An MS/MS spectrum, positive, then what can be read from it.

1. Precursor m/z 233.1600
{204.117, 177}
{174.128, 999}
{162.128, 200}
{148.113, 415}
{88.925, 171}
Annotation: Unassigned. Elutes at 262 s.

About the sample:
Species: Rattus
MS platform: Q Exactive
Preparation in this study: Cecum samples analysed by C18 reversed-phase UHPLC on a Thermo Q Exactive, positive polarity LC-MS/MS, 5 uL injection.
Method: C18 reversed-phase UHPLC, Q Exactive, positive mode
Material: cecum
Project: SEED - Rat Cecum
MassIVE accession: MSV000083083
